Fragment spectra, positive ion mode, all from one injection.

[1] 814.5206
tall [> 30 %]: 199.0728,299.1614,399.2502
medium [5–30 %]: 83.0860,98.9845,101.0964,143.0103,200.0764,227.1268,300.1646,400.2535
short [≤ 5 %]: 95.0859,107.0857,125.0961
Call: Likely Tri(butoxyethyl)phosphate, CCCCOCCOP(=O)(OCCOCCCC)OCCOCCCC (C18H39O7P, [2M+NH4]+). Class: Organic phosphoric acids and derivatives. Another ion of the same compound would help confirm this. Confidence 0.85. RT 5.3 min.
Fragment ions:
- 399.2502 C18H40O7P+
- 299.1614 C12H28O6P+
- 227.1268 C12H19O4+
- 199.0728 C6H16O5P+
- 143.0103 C2H8O5P+
- 101.0964 C6H13O+
- 98.9845 H4O4P+
- 83.0860 C6H11+

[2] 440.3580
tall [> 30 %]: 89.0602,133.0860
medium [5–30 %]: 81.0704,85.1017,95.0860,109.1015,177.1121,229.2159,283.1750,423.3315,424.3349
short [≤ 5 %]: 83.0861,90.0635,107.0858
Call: [M+NH4]+ of C22H46O7; a weak lead is CCCCCCCCCCOCCOCCOCCOCCOCCOCCO or something close to it. Class: Organooxygen compounds. Confidence 0.51. RT 5.3 min.
Ranked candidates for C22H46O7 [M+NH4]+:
- CCCCCCCCCCOCCOCCOCCOCCOCCOCCO: 39%
- CC(C)CCCCCCCOCCOCCOCCOCCOCCOCCO: 6%
- other: 55%
Fragment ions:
- 423.3315 C22H47O7+ (loss of NH3)
- 283.1750 C12H27O7+ (loss of C10H23N)
- 229.2159 C14H29O2+
- 177.1121 C8H17O4+
- 109.1015 C8H13+
- 107.0858 C8H11+
- 95.0860 C7H11+
- 89.0602 C4H9O2+
- 85.1017 C6H13+
- 83.0861 C6H11+
- 81.0704 C6H9+

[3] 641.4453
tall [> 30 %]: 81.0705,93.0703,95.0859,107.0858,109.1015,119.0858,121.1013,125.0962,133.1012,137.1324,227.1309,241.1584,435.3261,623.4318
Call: [M+H]+ of C32H64O12; a weak lead is CCCCCCCCCCCC(=O)OCCOCCOCCOCCOCCOCCOCCOCCOCCOCCO or something close to it. This scan alone may not settle the call. Confidence 0.61. RT 5.3 min.
Ranked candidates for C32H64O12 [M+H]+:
- CCCCCCCCCCCC(=O)OCCOCCOCCOCCOCCOCCOCCOCCOCCOCCO: 61%
- other: 39%
Fragment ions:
- 241.1584 C17H21O+
- 137.1324 C10H17+
- 119.0858 C9H11+
- 109.1015 C8H13+
- 107.0858 C8H11+
- 95.0859 C7H11+
- 93.0703 C7H9+
- 81.0705 C6H9+

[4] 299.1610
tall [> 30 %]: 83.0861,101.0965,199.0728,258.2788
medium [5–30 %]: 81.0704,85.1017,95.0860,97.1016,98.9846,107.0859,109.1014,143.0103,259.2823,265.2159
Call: Likely Bis(2-butoxyethyl) hydrogen phosphate, CCCCOCCOP(=O)(O)OCCOCCCC or a close isomer (C12H27O6P, [M+H]+). Class: Organic phosphoric acids and derivatives. This scan alone may not settle the call. Confidence 0.75. RT 5.3 min.
Ranked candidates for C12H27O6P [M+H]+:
- Bis(2-butoxyethyl) hydrogen phosphate, CCCCOCCOP(=O)(O)OCCOCCCC: 28%
- other: 72%
Fragment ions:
- 199.0728 C6H16O5P+ (loss of C6H12O)
- 143.0103 C2H8O5P+ (loss of C10H20O)
- 109.1014 C8H13+ (loss of C4H15O6P)
- 107.0859 C8H11+ (loss of C4H17O6P)
- 101.0965 C6H13O+ (loss of C6H15O5P)
- 98.9846 H4O4P+
- 97.1016 C7H13+
- 95.0860 C7H11+
- 85.1017 C6H13+
- 83.0861 C6H11+
- 81.0704 C6H9+

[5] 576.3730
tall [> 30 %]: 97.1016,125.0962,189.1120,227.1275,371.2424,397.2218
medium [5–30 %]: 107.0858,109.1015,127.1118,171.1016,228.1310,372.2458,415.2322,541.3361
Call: Best ion formula, uncertain: C29H54NO10+. RT 5.4 min.
Fragment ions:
- 541.3361 C29H49O9+ (loss of H2O + NH3)
- 415.2322 C21H35O8+ (loss of C8H19NO2)
- 371.2424 C20H35O6+
- 227.1275 C12H19O4+
- 189.1120 C9H17O4+
- 171.1016 C9H15O3+
- 127.1118 C8H15O+
- 109.1015 C8H13+
- 107.0858 C8H11+
- 97.1016 C7H13+

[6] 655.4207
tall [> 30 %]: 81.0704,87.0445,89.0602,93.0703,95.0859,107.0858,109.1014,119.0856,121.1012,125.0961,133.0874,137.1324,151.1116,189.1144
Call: Tentative formulas, best first: C39H59O8+, score 0.52. Top candidate: [M+H]+ of C39H58O8. Assuming C39H59O8+: fragment formulas: 151.1116 C10H15O+, 137.1324 C10H17+, 119.0856 C9H11+, 109.1014 C8H13+, 107.0858 C8H11+, 95.0859 C7H11+, 93.0703 C7H9+, 87.0445 C4H7O2+, 81.0704 C6H9+. RT 5.4 min.

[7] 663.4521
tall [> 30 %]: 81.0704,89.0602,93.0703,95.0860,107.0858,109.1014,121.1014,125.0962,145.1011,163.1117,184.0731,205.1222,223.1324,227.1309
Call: Low-mass fragments fit 163.1117 C11H15O+, 145.1011 C11H13+, 109.1014 C8H13+, 107.0858 C8H11+, 95.0860 C7H11+, 93.0703 C7H9+, 89.0602 C4H9O2+, 81.0704 C6H9+. RT 5.4 min.

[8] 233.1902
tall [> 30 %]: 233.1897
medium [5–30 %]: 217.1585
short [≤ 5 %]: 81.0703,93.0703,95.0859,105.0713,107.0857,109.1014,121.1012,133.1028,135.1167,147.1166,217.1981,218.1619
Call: Best ion formula, uncertain: C16H25O+. Confidence 0.89. RT 5.4 min.
Fragment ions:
- 233.1897 C16H25O+ precursor
- 217.1585 C15H21O+ (loss of CH4)
- 147.1166 C11H15+ (loss of C5H10O)
- 135.1167 C10H15+ (loss of C6H10O)
- 109.1014 C8H13+ (loss of C8H12O)
- 107.0857 C8H11+ (loss of C8H14O)
- 95.0859 C7H11+ (loss of C9H14O)
- 93.0703 C7H9+ (loss of C9H16O)
- 81.0703 C6H9+ (loss of C10H16O)

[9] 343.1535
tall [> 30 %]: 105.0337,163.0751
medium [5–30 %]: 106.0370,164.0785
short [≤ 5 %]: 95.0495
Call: [M+H]+ of C20H22O5; best candidate, uncertain: Di(propylene glycol) dibenzoate, CC(COCC(C)OC(=O)c1ccccc1)OC(=O)c1ccccc1. Class: Benzene and substituted derivatives. Confidence 0.61. RT 5.3 min.
Ranked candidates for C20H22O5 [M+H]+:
- Di(propylene glycol) dibenzoate, CC(COCC(C)OC(=O)c1ccccc1)OC(=O)c1ccccc1: 61%
- 2-(2-benzoyloxypropoxy)propyl benzoate, CC(COC(=O)c1ccccc1)OCC(C)OC(=O)c1ccccc1: 11%
- 3-(3-benzoyloxypropoxy)propyl benzoate, O=C(OCCCOCCCOC(=O)c1ccccc1)c1ccccc1: 10%
- 2-(1-benzoyloxypropan-2-yloxy)propyl benzoate, CC(COC(=O)c1ccccc1)OC(C)COC(=O)c1ccccc1: 9%
- other: 9%
Fragment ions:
- 163.0751 C10H11O2+ (loss of C10H12O3)
- 105.0337 C7H5O+

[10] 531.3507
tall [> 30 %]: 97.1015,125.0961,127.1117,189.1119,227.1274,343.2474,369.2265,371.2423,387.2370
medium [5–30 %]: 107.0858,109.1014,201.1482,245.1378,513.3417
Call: Best ion formula, uncertain: C28H51O9+. RT 5.4 min.
Fragment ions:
- 513.3417 C28H49O8+ (loss of H2O)
- 387.2370 C20H35O7+ (loss of C8H16O2)
- 371.2423 C20H35O6+ (loss of C8H16O3)
- 369.2265 C20H33O6+ (loss of C8H18O3)
- 343.2474 C19H35O5+ (loss of C9H16O4)
- 245.1378 C12H21O5+
- 227.1274 C12H19O4+
- 201.1482 C11H21O3+
- 189.1119 C9H17O4+
- 127.1117 C8H15O+
- 109.1014 C8H13+
- 107.0858 C8H11+
- 97.1015 C7H13+

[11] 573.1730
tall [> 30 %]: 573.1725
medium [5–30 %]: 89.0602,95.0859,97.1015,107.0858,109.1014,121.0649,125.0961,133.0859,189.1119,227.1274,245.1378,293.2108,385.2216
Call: Likely formula C30H30O10 ([M+Na]+, ion C30H30NaO10+). Another ion of the same compound would help confirm this. Confidence 0.84. RT 5.3 min.
Fragment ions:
- 573.1725 C30H30NaO10+ precursor
- 245.1378 C12H21O5+
- 227.1274 C12H19O4+
- 189.1119 C9H17O4+
- 121.0649 C8H9O+
- 109.1014 C8H13+
- 107.0858 C8H11+
- 97.1015 C7H13+
- 95.0859 C7H11+
- 89.0602 C4H9O2+

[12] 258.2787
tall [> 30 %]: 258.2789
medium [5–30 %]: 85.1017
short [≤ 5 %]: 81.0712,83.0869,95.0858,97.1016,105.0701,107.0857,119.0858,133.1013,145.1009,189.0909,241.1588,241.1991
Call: Ion formula C16H36NO+; adduct and structure open. This scan alone may not settle the call. RT 5.3 min.

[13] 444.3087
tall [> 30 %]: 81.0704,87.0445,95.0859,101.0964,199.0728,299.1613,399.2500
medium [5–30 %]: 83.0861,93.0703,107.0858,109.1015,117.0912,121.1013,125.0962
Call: Likely formula C20H43O7P ([M+NH4]+, ion C20H47NO7P+). This scan alone may not settle the call. Confidence 0.79. RT 5.4 min.
Fragment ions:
- 399.2500 C18H40O7P+ (loss of C2H7N)
- 299.1613 C12H28O6P+ (loss of C8H19NO)
- 199.0728 C6H16O5P+
- 117.0912 C6H13O2+
- 109.1015 C8H13+
- 107.0858 C8H11+
- 101.0964 C6H13O+
- 95.0859 C7H11+
- 93.0703 C7H9+
- 87.0445 C4H7O2+
- 83.0861 C6H11+
- 81.0704 C6H9+

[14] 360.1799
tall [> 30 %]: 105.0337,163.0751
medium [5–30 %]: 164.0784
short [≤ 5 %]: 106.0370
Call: [M+NH4]+ of C20H22O5; best candidate, uncertain: Di(propylene glycol) dibenzoate, CC(COCC(C)OC(=O)c1ccccc1)OC(=O)c1ccccc1. Class: Benzene and substituted derivatives. Confidence 0.63. RT 5.3 min.
Ranked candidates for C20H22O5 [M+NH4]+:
- Di(propylene glycol) dibenzoate, CC(COCC(C)OC(=O)c1ccccc1)OC(=O)c1ccccc1: 63%
- 2-(2-benzoyloxypropoxy)propyl benzoate, CC(COC(=O)c1ccccc1)OCC(C)OC(=O)c1ccccc1: 14%
- 2-(1-benzoyloxypropan-2-yloxy)propyl benzoate, CC(COC(=O)c1ccccc1)OC(C)COC(=O)c1ccccc1: 6%
- 3-(3-benzoyloxypropoxy)propyl benzoate, O=C(OCCCOCCCOC(=O)c1ccccc1)c1ccccc1: 4%
- other: 13%
Fragment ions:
- 163.0751 C10H11O2+ (loss of C10H15NO3)
- 105.0337 C7H5O+

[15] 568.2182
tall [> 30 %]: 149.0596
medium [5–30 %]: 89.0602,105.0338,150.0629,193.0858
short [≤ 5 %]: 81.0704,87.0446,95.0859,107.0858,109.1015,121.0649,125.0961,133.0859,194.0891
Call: Likely formula C30H30O10 ([M+NH4]+, ion C30H34NO10+). Confidence 0.90. RT 5.3 min.
Ranked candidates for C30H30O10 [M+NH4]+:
- O=C(OCCOCCOC(=O)c1ccccc1C(=O)OCCOCCOC(=O)c1ccccc1)c1ccccc1 (in silico): 18%
- other: 82%
Fragment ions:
- 193.0858 C11H13O3+
- 149.0596 C9H9O2+
- 105.0338 C7H5O+
- 89.0602 C4H9O2+

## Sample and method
Listed for the study as a whole: Homo sapiens, environmental samples
Acquired on: Orbitrap (Q-Exactive)
Preparation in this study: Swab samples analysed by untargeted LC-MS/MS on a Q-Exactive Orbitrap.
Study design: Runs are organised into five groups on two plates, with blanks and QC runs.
Material: swab
Repository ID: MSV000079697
